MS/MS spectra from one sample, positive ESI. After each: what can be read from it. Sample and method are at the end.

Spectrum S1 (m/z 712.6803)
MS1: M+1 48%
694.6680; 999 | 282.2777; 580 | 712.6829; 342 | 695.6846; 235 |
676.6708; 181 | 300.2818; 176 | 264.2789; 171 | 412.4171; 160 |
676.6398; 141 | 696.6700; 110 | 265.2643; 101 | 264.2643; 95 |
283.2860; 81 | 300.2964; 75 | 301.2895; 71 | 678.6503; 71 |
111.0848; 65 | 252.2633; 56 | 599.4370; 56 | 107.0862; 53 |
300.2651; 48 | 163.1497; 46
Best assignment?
Probably Cer 44:0;O4, C44H89NO5, as [M+H]+. Retention time: 6.4 min. CE 20.
Peak assignments: m/z 712.6829 precursor; m/z 694.6680 C44H88NO4+ (H2O lost); m/z 412.4171 C26H54NO2+; m/z 301.2895 C22H37+; m/z 300.2818 C22H36+•; m/z 282.2777 C18H36NO+; m/z 107.0862 C8H11+

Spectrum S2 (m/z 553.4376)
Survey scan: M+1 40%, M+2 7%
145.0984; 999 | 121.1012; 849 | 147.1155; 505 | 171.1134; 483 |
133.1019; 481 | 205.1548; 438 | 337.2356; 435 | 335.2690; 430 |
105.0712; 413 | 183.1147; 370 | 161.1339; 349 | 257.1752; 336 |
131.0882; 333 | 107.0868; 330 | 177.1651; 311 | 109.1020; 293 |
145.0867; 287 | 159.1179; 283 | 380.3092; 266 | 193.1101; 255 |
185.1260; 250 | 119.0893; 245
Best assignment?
Ion formula probably C40H57O+. Much of the strong signal is not assigned to this ion. Retention time: 6.4 min. CE 20.

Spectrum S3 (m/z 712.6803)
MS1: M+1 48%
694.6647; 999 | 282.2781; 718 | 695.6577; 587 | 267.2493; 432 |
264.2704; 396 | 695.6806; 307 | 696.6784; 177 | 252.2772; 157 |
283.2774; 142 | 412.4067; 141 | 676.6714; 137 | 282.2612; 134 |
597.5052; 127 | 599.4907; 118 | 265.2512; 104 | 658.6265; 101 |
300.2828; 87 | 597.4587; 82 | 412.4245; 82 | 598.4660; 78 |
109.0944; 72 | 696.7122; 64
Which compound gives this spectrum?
Ion formula probably C44H90NO5+. Retention time: 6.4 min. CE 20.

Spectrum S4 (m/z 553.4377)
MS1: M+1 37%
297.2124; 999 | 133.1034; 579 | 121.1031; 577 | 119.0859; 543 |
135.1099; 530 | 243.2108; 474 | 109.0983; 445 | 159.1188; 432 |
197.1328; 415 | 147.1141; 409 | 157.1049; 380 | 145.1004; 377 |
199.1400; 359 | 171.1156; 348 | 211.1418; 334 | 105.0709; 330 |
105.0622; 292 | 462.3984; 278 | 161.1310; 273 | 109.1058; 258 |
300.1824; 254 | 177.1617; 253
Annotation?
Ion formula probably C40H57O+. A better scan would help confirm this. Much of the strong signal is not assigned to this ion. Retention time: 6.4 min. CE 20.

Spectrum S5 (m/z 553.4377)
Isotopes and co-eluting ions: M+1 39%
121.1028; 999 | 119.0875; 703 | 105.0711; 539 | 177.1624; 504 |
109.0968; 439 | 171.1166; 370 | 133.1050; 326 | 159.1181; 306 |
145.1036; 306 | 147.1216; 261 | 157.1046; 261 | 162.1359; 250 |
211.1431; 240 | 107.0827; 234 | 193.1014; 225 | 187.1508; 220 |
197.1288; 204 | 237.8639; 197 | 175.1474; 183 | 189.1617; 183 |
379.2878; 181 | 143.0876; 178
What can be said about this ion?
Ion formula probably C40H57O+. A better scan would help confirm this. Much of the strong signal is not assigned to this ion. Retention time: 6.4 min. CE 20.

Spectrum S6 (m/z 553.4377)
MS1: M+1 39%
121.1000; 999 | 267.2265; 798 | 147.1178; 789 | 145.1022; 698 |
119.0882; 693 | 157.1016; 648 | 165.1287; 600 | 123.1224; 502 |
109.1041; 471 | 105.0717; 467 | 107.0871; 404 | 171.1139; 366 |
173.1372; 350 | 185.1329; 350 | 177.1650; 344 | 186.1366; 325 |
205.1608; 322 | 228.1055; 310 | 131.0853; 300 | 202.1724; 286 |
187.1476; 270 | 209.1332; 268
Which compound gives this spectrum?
Ion formula probably C40H57O+. Much of the strong signal is not assigned to this ion. Retention time: 6.4 min. CE 20.

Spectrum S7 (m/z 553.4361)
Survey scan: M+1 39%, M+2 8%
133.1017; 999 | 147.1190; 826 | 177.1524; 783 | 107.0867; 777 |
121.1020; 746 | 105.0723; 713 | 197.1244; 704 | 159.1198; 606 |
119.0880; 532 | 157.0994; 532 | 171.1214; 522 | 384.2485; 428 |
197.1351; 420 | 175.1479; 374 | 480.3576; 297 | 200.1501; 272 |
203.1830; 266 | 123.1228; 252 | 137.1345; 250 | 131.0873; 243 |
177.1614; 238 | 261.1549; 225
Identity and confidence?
Ion formula probably C40H57O+. A better scan would help confirm this. Much of the strong signal is not assigned to this ion. Retention time: 6.4 min. CE 20.

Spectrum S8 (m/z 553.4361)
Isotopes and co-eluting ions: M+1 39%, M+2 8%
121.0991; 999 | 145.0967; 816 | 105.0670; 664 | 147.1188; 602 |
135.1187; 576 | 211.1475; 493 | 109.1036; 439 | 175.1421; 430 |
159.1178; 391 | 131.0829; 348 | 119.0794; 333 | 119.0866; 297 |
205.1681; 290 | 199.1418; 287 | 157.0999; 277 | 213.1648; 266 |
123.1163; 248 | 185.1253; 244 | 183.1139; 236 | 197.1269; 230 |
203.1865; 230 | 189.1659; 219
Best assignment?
Ion formula probably C40H57O+. A better scan would help confirm this. Much of the strong signal is not assigned to this ion. Retention time: 6.5 min. CE 20.

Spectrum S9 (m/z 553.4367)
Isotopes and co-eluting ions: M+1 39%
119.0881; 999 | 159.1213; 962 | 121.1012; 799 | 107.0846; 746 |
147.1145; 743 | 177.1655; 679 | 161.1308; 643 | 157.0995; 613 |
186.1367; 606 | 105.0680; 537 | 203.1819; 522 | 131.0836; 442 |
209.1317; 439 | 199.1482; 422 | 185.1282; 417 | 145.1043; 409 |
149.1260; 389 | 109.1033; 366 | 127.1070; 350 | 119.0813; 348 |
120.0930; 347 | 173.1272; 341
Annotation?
Ion formula probably C40H57O+. A better scan would help confirm this. Much of the strong signal is not assigned to this ion. Retention time: 6.5 min. CE 20.

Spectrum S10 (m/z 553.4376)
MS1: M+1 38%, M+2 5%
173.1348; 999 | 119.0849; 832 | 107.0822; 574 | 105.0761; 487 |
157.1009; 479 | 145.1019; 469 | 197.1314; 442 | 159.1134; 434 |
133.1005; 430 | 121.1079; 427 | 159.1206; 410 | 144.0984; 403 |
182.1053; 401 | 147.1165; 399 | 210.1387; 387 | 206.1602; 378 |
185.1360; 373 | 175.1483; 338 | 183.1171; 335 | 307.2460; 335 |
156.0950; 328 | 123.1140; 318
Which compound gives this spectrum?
Ion formula probably C40H57O+. A better scan would help confirm this. Much of the strong signal is not assigned to this ion. Retention time: 6.5 min. CE 20.

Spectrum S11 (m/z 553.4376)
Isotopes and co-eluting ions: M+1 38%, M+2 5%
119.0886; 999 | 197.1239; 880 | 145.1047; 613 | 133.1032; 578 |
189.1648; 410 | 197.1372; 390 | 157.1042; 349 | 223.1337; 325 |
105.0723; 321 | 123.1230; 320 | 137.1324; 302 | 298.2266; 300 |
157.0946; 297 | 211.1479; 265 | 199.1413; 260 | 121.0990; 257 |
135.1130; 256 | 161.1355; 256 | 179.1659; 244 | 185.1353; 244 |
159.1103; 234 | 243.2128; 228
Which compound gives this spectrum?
Ion formula probably C40H57O+. A better scan would help confirm this. Much of the strong signal is not assigned to this ion. Retention time: 6.5 min. CE 20.

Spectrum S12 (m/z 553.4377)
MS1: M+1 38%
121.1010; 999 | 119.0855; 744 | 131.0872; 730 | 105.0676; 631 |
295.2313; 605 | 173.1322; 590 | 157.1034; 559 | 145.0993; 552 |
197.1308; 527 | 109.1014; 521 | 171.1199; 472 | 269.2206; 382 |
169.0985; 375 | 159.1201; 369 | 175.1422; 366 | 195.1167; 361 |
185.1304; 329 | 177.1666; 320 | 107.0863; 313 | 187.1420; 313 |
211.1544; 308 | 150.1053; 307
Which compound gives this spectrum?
Ion formula probably C40H57O+. Much of the strong signal is not assigned to this ion. Retention time: 6.5 min. CE 20.

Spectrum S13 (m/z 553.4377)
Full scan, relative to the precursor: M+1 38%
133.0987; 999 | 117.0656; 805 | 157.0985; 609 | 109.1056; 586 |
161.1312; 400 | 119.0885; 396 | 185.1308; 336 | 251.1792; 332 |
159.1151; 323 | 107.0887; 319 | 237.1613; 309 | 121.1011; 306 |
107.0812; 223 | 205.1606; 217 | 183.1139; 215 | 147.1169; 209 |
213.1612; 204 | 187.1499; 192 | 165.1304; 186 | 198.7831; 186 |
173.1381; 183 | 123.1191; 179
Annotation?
Ion formula probably C40H57O+. A better scan would help confirm this. Much of the strong signal is not assigned to this ion. Retention time: 6.5 min. CE 20.

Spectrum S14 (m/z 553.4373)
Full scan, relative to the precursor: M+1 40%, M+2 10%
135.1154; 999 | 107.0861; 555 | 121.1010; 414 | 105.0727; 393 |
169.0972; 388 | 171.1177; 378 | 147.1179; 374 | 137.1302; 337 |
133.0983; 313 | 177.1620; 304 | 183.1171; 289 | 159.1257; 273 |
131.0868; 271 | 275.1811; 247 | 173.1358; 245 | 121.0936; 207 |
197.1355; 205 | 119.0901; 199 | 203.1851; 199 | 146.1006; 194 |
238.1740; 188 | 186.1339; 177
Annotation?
Ion formula probably C40H57O+. Much of the strong signal is not assigned to this ion. Retention time: 6.5 min. CE 20.

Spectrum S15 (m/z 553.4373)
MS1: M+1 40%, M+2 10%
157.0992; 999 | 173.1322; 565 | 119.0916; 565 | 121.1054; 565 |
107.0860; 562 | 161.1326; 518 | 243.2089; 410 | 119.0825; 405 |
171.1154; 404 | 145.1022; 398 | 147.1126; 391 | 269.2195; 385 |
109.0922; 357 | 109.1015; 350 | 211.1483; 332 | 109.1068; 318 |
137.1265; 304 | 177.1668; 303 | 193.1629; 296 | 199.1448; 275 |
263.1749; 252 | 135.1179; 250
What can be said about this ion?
Ion formula probably C40H57O+. Much of the strong signal is not assigned to this ion. Retention time: 6.5 min. CE 20.

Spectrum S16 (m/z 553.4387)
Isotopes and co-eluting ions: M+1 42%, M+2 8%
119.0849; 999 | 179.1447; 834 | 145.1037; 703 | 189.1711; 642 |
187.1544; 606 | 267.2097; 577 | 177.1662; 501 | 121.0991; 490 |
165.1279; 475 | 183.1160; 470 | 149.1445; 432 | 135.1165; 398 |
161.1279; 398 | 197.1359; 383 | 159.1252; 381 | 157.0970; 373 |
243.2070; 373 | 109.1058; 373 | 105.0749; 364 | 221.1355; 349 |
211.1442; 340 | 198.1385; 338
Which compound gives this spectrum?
Ion formula probably C40H57O+. Much of the strong signal is not assigned to this ion. Retention time: 6.5 min. CE 20.

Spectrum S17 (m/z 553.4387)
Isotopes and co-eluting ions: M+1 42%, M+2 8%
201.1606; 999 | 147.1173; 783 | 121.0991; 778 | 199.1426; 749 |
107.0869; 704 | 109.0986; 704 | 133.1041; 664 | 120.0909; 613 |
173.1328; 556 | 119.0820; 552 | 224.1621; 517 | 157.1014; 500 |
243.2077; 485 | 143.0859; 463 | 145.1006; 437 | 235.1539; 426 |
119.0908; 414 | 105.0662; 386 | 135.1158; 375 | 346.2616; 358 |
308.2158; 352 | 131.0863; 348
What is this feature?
Ion formula probably C40H57O+. Much of the strong signal is not assigned to this ion. Retention time: 6.5 min. CE 20.

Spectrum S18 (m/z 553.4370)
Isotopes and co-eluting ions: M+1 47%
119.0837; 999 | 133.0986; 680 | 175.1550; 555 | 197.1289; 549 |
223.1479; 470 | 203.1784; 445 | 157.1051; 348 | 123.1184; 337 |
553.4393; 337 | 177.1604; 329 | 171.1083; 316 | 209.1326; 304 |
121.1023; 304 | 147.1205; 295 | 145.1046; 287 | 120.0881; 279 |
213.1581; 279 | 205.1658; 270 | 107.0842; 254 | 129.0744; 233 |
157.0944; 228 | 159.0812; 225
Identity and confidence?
Ion formula probably C40H57O+. A better scan would help confirm this. Much of the strong signal is not assigned to this ion. Retention time: 6.5 min. CE 20.

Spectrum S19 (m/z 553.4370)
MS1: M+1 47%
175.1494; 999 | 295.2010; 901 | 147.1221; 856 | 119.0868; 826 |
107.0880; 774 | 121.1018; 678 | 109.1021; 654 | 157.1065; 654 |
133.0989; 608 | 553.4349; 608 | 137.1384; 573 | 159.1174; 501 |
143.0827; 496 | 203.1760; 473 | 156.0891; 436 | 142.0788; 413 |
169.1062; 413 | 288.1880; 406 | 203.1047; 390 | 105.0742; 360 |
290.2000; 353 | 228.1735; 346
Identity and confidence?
Small ions: 159.1174 C12H15+, 109.1021 C8H13+. No formula scored well. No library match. Retention time: 6.5 min. CE 20.

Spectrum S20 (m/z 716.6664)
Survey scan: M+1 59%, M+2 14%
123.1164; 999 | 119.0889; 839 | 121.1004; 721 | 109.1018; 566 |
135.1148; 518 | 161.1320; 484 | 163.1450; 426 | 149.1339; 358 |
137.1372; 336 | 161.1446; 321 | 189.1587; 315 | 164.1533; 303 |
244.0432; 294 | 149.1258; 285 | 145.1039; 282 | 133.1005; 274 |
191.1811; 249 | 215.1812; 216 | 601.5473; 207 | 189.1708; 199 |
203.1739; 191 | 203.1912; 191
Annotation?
Small ions: 161.1320 C12H17+, 133.1005 C10H13+, 123.1164 C9H15+, 109.1018 C8H13+. No formula scored well. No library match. Retention time: 6.7 min. CE 20.

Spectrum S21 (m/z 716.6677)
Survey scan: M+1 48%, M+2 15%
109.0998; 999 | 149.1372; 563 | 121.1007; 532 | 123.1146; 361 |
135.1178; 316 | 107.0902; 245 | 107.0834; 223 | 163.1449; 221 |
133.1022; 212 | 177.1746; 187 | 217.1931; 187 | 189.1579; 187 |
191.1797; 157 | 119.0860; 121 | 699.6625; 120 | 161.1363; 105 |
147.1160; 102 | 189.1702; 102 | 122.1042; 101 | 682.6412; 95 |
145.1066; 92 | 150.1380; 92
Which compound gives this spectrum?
Small ions: 135.1178 C10H15+, 133.1022 C10H13+, 119.0860 C9H11+. No formula scored well. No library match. Retention time: 6.8 min. CE 20.

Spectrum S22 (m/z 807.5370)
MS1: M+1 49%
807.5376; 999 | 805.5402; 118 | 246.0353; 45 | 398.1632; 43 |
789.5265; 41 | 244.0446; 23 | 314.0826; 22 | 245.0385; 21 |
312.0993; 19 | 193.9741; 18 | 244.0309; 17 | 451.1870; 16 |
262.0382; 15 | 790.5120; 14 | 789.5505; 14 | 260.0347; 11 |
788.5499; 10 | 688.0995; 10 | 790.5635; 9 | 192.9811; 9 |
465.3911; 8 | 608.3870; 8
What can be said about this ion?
Precursor loses NH3 to 790.5120, H2O to 789.5265. No formula scored well. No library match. Retention time: 6.8 min. CE 20.

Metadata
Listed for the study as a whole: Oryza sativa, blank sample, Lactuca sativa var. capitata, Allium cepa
Acquired on: Waters Xevo G2 Q-Tof
Sample metadata: growth med: soil (promix and vermiculite); tissue: leaf, stem; organism: Ricinus communis
Title: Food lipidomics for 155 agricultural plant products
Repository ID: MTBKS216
